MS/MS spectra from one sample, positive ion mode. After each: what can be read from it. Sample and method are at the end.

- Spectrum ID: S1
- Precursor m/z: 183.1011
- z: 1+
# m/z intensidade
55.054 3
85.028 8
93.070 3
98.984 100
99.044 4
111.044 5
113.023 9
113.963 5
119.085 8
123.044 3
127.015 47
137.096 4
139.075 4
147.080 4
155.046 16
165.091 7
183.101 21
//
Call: Composition C10H15O3+; not identified further. Some main peaks are unassigned, so the spectrum may be mixed. Retention time: 208 s.

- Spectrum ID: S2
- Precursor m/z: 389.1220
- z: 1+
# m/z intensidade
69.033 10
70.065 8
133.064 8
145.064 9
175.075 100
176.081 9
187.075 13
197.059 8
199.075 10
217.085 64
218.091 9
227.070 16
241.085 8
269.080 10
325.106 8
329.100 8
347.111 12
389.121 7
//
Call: Ion C20H21O8+, likely [M+H]+ of C20H20O8; structure open. Retention time: 206 s.
Ranked candidates for C20H20O8 [M+H]+: Epoxyquinol B, CC1OC2C3=C(C(=O)C4OC4C3O)C1C1C(C)OC=C3C(O)C4OC4C(=O)C321 (0.14); not listed (0.86)
Fragment ions: 69.033: C4H5O+; 133.064: C9H9O+; 145.064: C10H9O+; 175.075: C11H11O2+; 187.075: C12H11O2+; 197.059: C13H9O2+; 199.075: C13H11O2+; 217.085: C13H13O3+; 227.070: C14H11O3+; 241.085: C15H13O3+; 269.080: C16H13O4+; 325.106: C19H17O5+ (loss of CH2O2 + H2O); 329.100: C18H17O6+ (loss of C2H4O2); 347.111: C18H19O7+ (loss of C2H2O); 389.121: precursor

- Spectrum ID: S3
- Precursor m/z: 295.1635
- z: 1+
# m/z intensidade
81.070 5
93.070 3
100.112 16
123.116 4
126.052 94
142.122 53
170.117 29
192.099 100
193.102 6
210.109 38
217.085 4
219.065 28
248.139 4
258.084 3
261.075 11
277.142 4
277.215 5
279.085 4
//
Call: Best ion formula, uncertain: C15H23N2O4+. A better scan would help confirm this. Some main peaks are unassigned, so the spectrum may be mixed. Retention time: 212 s.

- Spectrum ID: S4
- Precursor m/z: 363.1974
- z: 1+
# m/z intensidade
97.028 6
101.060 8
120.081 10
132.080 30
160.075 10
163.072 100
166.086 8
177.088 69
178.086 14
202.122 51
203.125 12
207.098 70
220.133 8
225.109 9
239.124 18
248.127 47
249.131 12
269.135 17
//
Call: Ion C13H27N6O6+, likely [M+H]+ of C13H26N6O6; structure open. Class: Organonitrogen compounds. Retention time: 205 s.
Ranked candidates for C13H26N6O6 [M+H]+: COCN(CO)c1nc(N(CO)COC)nc(N(COC)COC)n1 (0.46); COCN(COC)c1nc(N(CO)CO)nc(N(COC)COC)n1 (0.23); not listed (0.31)
Fragment ions: 97.028: C5H5O2+; 101.060: C5H9O2+; 120.081: C8H10N+; 132.080: C9H10N+; 160.075: C10H10NO+; 163.072: C6H7N6+; 166.086: C9H12NO2+; 177.088: C7H9N6+; 178.086: C10H12NO2+; 269.135: C10H17N6O3+ (loss of C3H10O3)

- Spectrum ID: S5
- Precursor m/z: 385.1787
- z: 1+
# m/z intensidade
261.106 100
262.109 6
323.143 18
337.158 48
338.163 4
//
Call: Best ion formula, uncertain: C13H26N6NaO6+. Retention time: 205 s.
Ranked candidates for C13H26N6O6 [M+Na]+: COCN(COC)c1nc(N(CO)CO)nc(N(COC)COC)n1 (0.32); COCN(CO)c1nc(N(CO)COC)nc(N(COC)COC)n1 (0.12); not listed (0.56)
Fragment ions: 323.143: C11H20N6NaO4+ (loss of C2H6O2); 337.158: C12H22N6NaO4+ (loss of CH4O2)

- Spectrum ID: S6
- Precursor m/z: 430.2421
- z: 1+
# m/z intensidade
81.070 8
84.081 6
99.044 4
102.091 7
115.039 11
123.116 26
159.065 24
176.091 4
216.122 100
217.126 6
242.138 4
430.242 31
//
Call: Likely COC(=O)CCC(=O)OCCN1C(C)(C)CC(OC(=O)CCC(=O)OC)CC1(C)C (C21H35NO8, [M+H]+). Class: Carboxylic acids and derivatives. Retention time: 203 s.
Ranked candidates for C21H35NO8 [M+H]+: COC(=O)CCC(=O)OCCN1C(C)(C)CC(OC(=O)CCC(=O)OC)CC1(C)C (0.78); not listed (0.22)
Fragment ions: 81.070: C6H9+; 84.081: C5H10N+ tetrahydropyridinium (piperidine type); 99.044: C5H7O2+; 102.091: C5H12NO+; 115.039: C5H7O3+ from *C(=O)CCC(=O)OC; 123.116: C9H15+; 159.065: C7H11O4+ from *CCOC(=O)CCC(=O)OC; 176.091: C7H14NO4+; 216.122: C10H18NO4+; 242.138: C12H20NO4+; 430.242: precursor

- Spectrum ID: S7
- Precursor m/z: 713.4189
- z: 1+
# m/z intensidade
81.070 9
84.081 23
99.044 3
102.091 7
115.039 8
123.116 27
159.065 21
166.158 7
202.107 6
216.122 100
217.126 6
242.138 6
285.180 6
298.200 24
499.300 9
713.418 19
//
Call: Best ion formula, uncertain: C36H61N2O12+. Retention time: 208 s.
Fragment ions: 81.070: C6H9+; 84.081: C5H10N+; 102.091: C5H12NO+; 115.039: C5H7O3+; 123.116: C9H15+; 159.065: C7H11O4+; 166.158: C11H20N+; 202.107: C9H16NO4+; 216.122: C10H18NO4+; 242.138: C12H20NO4+; 285.180: C14H25N2O4+; 298.200: C16H28NO4+; 499.300: C25H43N2O8+; 713.418: precursor

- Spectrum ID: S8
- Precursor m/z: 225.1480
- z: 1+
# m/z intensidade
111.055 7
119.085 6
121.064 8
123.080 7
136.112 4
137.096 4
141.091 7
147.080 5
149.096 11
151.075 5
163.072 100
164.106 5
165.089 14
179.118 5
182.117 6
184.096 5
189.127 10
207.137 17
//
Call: Ion C13H21O3+, likely [M+H]+ of C13H20O3; structure open. Some main peaks are unassigned, so the spectrum may be mixed. Retention time: 208 s.

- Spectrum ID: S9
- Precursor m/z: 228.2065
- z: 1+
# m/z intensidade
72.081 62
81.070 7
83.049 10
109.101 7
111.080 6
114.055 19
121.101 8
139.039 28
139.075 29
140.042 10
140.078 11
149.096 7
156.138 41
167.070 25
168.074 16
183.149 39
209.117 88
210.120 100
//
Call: Composition C12H26N3O+; not identified further. A better scan would help confirm this. Some main peaks are unassigned, so the spectrum may be mixed. Retention time: 213 s.

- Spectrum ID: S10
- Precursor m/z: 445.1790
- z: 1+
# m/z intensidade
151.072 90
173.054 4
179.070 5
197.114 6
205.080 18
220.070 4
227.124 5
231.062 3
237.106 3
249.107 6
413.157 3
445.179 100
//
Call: Unknown. Retention time: 213 s.

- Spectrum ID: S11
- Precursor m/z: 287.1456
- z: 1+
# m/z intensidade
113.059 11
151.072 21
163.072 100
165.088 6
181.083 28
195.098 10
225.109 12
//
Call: No confident match or formula. Retention time: 201 s.

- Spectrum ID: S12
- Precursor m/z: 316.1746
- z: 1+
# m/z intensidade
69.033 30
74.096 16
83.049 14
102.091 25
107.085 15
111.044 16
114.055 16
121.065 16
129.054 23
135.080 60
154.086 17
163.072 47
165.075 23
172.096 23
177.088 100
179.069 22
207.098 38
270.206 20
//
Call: Composition C15H26NO6+; not identified further. Retention time: 202 s.
Fragment ions: 69.033: C4H5O+; 83.049: C5H7O+; 107.085: C8H11+; 111.044: C6H7O2+; 121.065: C8H9O+; 129.054: C6H9O3+; 135.080: C9H11O+; 154.086: C8H12NO2+; 165.075: C6H13O5+; 172.096: C8H14NO3+

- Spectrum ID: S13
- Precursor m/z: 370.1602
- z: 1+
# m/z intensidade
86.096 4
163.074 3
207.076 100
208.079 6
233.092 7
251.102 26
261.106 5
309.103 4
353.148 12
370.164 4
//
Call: Candidate ion formulas, none certain: C16H24N3O7+ 0.19. Retention time: 200 s.

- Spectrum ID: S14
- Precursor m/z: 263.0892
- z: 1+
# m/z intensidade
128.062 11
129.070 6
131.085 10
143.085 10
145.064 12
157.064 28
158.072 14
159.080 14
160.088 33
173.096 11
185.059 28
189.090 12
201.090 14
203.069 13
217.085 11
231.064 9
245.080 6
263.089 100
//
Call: Mass differences fit H2O to 245.080, CH4O to 231.064, CH2O2 to 217.085, C2H4O2 to 203.069. Small ions: 143.085 C11H11+, 131.085 C10H11+, 129.070 C10H9+. Retention time: 200 s.

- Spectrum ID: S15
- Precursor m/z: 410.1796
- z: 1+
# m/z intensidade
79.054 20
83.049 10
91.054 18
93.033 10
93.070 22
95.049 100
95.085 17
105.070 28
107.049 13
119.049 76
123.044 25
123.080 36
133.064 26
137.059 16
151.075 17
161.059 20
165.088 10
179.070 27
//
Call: Best ion formula, uncertain: C20H28NO8+. Retention time: 209 s.
Ranked candidates for C20H24O8 [M+NH4]+: Vermiculine, CC(=O)CC1CCC(=O)C=CC(=O)OC(CC(C)=O)CCC(=O)C=CC(=O)O1 (0.20); Vermiculinic acid, CC(=O)C=CCCC(=O)C=CC(=O)OC(CCC(=O)C=CC(=O)O)CC(C)=O (0.13); not listed (0.67)
Fragment ions: 79.054: C6H7+; 83.049: C5H7O+; 91.054: C7H7+; 93.033: C6H5O+; 93.070: C7H9+; 95.049: C6H7O+; 95.085: C7H11+; 105.070: C8H9+; 107.049: C7H7O+; 119.049: C8H7O+; 123.044: C7H7O2+; 123.080: C8H11O+; 133.064: C9H9O+; 137.059: C8H9O2+; 151.075: C9H11O2+; 161.059: C10H9O2+; 179.070: C10H11O3+

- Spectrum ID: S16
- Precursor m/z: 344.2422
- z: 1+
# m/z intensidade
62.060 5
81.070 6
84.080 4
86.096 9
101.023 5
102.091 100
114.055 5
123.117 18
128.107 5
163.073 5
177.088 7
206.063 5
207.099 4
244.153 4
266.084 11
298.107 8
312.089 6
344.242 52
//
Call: Ion C18H34NO5+, likely [M+H]+ of C18H33NO5; structure open. Retention time: 207 s.
Fragment ions: 62.060: C2H8NO+; 81.070: C6H9+; 86.096: C5H12N+; 101.023: C4H5O3+; 102.091: C5H12NO+; 114.055: C5H8NO2+; 123.117: C9H15+; 128.107: C7H14NO+; 244.153: C12H22NO4+; 344.242: precursor

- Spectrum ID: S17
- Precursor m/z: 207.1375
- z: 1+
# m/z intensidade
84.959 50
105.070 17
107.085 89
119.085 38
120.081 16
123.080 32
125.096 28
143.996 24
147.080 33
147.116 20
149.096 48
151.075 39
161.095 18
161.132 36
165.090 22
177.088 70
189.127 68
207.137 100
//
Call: Mass differences fit H2O to 189.127, C3H6 to 165.090, CH2O2 to 161.132, C4H8 to 151.075. Small ions: 161.132 C12H17+, 149.096 C10H13O+, 147.116 C11H15+, 125.096 C8H13O+, 123.080 C8H11O+, 119.085 C9H11+, 107.085 C8H11+, 105.070 C8H9+. Retention time: 207 s.

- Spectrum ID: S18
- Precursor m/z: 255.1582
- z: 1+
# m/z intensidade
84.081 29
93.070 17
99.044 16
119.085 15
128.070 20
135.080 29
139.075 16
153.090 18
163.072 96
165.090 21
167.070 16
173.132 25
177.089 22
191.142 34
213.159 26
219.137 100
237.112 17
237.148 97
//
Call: Mass differences fit H2O to 237.148, 2 H2O to 219.137, CH2O2 + H2O to 191.142. Small ions: 135.080 C9H11O+, 119.085 C9H11+, 99.044 C5H7O2+, 93.070 C7H9+, 84.081 C5H10N+. Possible markers: 84.081 (lysine or pipecolate immonium). Retention time: 207 s.

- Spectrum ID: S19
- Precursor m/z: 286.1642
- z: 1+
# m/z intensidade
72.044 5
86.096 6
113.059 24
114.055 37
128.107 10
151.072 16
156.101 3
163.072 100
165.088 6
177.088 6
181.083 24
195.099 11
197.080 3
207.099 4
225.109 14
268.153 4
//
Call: Composition C14H24NO5+; not identified further. A better scan would help confirm this. Some main peaks are unassigned, so the spectrum may be mixed. Retention time: 203 s.

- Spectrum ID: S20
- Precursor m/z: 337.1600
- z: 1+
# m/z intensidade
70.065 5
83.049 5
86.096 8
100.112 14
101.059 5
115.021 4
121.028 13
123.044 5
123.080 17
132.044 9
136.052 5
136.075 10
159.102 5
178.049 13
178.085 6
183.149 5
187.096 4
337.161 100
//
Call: Small ions: 159.102 C8H15O3+, 136.075 C8H10NO+, 123.080 C8H11O+, 123.044 C7H7O2+, 101.059 C5H9O2+, 100.112 C6H14N+, 86.096 C5H12N+, 83.049 C5H7O+, 70.065 C4H8N+. Possible markers: 136.075 (tyrosine immonium), 86.096 (leucine or isoleucine immonium), 70.065 (proline immonium). Retention time: 201 s.

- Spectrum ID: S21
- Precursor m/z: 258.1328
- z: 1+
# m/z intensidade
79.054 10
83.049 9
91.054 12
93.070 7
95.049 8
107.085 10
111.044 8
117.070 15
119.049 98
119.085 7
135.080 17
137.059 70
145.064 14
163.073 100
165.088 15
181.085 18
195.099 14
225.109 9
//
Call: Ion C12H20NO5+, likely [M+NH4]+ of C12H16O5; structure open. Retention time: 200 s.
Ranked candidates for C12H16O5 [M+NH4]+: Modiolide F, CC(=O)OC1C=CC(=O)OC(C)CC(O)C=C1 (0.10); not listed (0.90)
Fragment ions: 79.054: C6H7+; 83.049: C5H7O+; 91.054: C7H7+; 93.070: C7H9+; 95.049: C6H7O+; 107.085: C8H11+; 111.044: C6H7O2+; 117.070: C9H9+; 119.049: C8H7O+; 119.085: C9H11+; 135.080: C9H11O+; 137.059: C8H9O2+; 145.064: C10H9O+; 181.085: C10H13O3+ (loss of C2H7NO2)

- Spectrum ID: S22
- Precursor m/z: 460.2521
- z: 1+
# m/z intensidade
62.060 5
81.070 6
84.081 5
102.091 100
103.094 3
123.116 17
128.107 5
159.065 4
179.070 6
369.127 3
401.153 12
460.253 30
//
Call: Best ion formula, uncertain: C22H38NO9+. A better scan would help confirm this. Retention time: 201 s.
Ranked candidates for C22H37NO9 [M+H]+: COC(=O)CCC(=O)OCCOC(=O)CCC(=O)OCCN1C(C)(C)CC(O)CC1(C)C (in silico) (0.11); not listed (0.89)
Fragment ions: 62.060: C2H8NO+; 81.070: C6H9+; 84.081: C5H10N+; 102.091: C5H12NO+; 123.116: C9H15+; 128.107: C7H14NO+; 159.065: C7H11O4+; 179.070: C10H11O3+; 460.253: precursor

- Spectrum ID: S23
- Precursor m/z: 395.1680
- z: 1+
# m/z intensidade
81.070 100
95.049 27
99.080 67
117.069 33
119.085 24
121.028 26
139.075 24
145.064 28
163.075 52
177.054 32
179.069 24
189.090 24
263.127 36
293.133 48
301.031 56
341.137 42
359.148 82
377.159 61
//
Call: Mass differences fit 2 H2O to 359.148, 3 H2O to 341.137, C5H8O4 to 263.127. Small ions: 119.085 C9H11+, 117.069 C9H9+, 99.080 C6H11O+, 95.049 C6H7O+, 81.070 C6H9+. Retention time: 199 s.

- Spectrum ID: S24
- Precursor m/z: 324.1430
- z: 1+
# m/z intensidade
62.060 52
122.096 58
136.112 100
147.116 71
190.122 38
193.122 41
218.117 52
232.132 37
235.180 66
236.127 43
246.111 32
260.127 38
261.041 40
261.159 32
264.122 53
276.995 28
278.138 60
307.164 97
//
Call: Ion C16H22NO6+, likely [M+H]+ of C16H21NO6; structure open. Retention time: 210 s.
Fragment ions: 62.060: C2H8NO+; 122.096: C8H12N+; 136.112: C9H14N+; 147.116: C11H15+; 190.122: C12H16NO+; 193.122: C12H17O2+; 218.117: C13H16NO2+; 232.132: C14H18NO2+ (loss of C2H4O4); 236.127: C13H18NO3+ (loss of C3H4O3); 246.111: C14H16NO3+ (loss of C2H6O3); 260.127: C15H18NO3+ (loss of CH2O2 + H2O); 264.122: C14H18NO4+ (loss of C2H4O2); 278.138: C15H20NO4+ (loss of CH2O2)

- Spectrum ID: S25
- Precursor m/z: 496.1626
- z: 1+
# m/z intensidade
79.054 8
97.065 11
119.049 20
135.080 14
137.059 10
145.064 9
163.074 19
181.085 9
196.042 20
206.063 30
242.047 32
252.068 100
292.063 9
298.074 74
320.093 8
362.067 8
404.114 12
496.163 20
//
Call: Candidate ion formulas, none certain: C23H30NO9S+ 0.83. If C23H30NO9S+: peaks explained: 404.114 C20H22NO6S+, 362.067 C17H16NO6S+, 320.093 C16H18NO4S+, 298.074 C13H16NO5S+, 292.063 C14H14NO4S+, 252.068 C12H14NO3S+, 242.047 C10H12NO4S+, 206.063 C11H12NOS+, 196.042 C9H10NO2S+, 181.085 C10H13O3+, 163.074 C10H11O2+, 145.064 C10H9O+, 137.059 C8H9O2+, 135.080 C9H11O+, 119.049 C8H7O+, 97.065 C6H9O+, 79.054 C6H7+. Retention time: 209 s.

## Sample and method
Source: Alternaria
Instrument: Q Exactive
Preparation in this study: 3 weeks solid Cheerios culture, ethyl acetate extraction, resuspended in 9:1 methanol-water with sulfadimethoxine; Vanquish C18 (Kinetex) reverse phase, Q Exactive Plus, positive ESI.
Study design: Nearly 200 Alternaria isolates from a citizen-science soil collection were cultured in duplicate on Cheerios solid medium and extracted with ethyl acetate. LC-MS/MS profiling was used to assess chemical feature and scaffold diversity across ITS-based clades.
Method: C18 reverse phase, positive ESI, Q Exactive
Extract: ethyl acetate
Time: 3 weeks
Material: fungal culture extract
Data set: Chemical and Genetic Fungal Diversity
Accession: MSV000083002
